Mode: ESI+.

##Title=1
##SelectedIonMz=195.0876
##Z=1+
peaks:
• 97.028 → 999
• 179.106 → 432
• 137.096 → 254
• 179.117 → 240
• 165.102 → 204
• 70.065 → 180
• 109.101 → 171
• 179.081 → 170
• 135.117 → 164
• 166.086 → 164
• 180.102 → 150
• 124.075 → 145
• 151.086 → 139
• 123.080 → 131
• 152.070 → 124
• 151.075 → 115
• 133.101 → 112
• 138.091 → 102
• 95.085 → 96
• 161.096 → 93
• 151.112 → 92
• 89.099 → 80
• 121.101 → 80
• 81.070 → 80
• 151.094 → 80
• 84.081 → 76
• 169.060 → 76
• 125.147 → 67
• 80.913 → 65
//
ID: Best ion formula, uncertain: C8H11N4O2+. It comes off at 0.6 min.

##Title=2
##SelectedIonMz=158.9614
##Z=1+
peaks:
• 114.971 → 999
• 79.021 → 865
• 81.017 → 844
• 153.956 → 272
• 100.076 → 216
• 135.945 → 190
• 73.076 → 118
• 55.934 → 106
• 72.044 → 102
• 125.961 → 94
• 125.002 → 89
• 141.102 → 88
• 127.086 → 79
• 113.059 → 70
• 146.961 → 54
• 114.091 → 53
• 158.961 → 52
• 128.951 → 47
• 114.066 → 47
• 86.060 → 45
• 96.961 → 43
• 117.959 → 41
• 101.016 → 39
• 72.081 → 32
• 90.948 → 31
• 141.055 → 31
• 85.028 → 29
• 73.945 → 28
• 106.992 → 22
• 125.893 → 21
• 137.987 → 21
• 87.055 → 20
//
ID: Reads as iron adduct ion (FeC3H5NO3+). This scan alone may not settle the call. It comes off at 0.6 min.

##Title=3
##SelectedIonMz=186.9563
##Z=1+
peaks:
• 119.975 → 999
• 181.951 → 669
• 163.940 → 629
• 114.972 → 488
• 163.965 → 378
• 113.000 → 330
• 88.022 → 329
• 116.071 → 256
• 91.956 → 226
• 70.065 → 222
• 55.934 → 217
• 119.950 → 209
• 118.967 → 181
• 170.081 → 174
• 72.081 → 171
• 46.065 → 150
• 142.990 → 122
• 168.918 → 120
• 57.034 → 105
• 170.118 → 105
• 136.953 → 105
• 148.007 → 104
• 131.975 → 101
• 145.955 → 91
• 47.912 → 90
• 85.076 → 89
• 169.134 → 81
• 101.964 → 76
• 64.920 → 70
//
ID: Likely inorganic or metal-containing ion. It comes off at 0.6 min.

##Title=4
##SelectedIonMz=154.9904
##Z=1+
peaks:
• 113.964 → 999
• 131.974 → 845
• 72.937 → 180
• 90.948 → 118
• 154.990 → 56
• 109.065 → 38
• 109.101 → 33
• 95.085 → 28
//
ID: Likely inorganic or metal-containing ion. It comes off at 0.7 min.

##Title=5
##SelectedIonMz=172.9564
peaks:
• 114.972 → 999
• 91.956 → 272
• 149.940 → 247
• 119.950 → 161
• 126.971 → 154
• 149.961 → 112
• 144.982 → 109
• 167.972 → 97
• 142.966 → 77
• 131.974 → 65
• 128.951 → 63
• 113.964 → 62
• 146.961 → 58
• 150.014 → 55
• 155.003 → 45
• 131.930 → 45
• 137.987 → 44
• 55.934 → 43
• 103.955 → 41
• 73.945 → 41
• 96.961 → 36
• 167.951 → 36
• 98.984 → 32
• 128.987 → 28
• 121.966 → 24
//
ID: Likely inorganic or metal-containing ion. It comes off at 0.7 min.

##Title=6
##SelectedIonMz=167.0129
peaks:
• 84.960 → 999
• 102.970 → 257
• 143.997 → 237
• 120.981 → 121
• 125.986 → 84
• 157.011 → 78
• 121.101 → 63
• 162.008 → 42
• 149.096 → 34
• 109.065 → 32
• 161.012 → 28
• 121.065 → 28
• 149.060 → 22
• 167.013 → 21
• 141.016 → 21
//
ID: Likely inorganic or metal-containing ion. It comes off at 0.7 min.

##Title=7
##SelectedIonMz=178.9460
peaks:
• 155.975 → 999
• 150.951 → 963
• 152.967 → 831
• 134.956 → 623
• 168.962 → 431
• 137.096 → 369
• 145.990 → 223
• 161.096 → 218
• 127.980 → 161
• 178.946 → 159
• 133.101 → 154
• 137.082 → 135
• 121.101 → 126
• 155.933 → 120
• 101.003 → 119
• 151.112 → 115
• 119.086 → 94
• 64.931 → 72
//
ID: Reads as iron adduct ion (FeC3H7O3S+). It comes off at 0.7 min.

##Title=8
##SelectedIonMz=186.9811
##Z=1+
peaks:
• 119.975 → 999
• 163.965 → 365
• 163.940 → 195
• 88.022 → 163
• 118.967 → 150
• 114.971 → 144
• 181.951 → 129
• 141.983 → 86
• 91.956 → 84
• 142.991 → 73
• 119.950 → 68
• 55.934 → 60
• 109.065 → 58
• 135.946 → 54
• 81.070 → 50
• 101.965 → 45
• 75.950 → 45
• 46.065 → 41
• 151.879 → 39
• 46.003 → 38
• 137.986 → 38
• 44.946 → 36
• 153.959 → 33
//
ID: Likely inorganic or metal-containing ion. It comes off at 0.7 min.

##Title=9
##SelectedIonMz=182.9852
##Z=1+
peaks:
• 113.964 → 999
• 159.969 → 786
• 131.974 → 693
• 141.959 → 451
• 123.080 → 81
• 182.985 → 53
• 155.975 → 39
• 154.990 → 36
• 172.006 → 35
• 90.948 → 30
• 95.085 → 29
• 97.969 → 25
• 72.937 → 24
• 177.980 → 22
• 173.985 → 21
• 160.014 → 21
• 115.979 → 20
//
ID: Likely inorganic or metal-containing ion. It comes off at 0.7 min.

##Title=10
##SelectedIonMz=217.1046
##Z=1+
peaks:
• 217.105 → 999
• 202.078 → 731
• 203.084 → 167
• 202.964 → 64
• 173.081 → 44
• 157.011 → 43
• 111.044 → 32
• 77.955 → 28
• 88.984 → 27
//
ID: Likely inorganic or metal-containing ion. This scan alone may not settle the call. It comes off at 0.7 min.

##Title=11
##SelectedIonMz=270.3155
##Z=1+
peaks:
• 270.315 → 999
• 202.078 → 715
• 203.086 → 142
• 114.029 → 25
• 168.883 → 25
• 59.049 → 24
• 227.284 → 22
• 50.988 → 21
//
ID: Best ion formula, uncertain: C18H40N+. It comes off at 0.7 min.

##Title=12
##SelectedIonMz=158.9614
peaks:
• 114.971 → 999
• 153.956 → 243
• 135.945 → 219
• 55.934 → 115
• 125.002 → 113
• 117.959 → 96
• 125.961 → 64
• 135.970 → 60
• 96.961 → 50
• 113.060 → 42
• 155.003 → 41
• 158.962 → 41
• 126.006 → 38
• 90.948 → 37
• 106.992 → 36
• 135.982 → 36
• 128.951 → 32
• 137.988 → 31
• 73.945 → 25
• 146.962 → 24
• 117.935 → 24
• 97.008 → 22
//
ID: Likely inorganic or metal-containing ion. It comes off at 0.7 min.

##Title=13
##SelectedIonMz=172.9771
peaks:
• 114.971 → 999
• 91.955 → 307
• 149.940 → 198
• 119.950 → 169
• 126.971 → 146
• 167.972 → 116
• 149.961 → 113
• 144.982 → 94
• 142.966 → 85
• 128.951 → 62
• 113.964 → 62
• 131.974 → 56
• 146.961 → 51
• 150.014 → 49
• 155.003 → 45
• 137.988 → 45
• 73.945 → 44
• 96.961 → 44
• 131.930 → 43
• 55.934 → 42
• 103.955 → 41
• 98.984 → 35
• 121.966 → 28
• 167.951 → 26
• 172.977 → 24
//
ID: Likely inorganic or metal-containing ion. It comes off at 0.7 min.

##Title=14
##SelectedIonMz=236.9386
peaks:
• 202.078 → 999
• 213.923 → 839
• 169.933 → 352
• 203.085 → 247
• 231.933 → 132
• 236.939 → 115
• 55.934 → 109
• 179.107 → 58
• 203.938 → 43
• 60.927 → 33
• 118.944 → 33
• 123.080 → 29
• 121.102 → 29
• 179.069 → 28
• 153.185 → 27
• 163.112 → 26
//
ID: Likely inorganic or metal-containing ion. It comes off at 0.7 min.

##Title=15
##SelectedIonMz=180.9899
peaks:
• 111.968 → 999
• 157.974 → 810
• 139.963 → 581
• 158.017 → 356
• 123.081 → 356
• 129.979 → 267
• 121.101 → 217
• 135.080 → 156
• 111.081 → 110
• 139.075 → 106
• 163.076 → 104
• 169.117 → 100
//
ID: No confident match or formula. It comes off at 0.7 min.

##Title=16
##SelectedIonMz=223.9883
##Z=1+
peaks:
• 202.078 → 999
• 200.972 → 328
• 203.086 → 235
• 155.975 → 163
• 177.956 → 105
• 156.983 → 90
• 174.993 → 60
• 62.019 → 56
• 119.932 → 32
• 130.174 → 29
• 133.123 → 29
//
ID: Likely metal adduct ion. It comes off at 0.7 min.

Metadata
Listed for the study as a whole: Synechococcus, environmental samples
Mass spectrometer: Orbitrap Exploris 480
Method: Pos mode, MS2, Orbitrap Exploris 480, C18
Material: algal extract only
Data set: DOM Interlab Ring Trial LCMS - Lab 26
Keywords: LCMS, DOM, Algal, Interlab
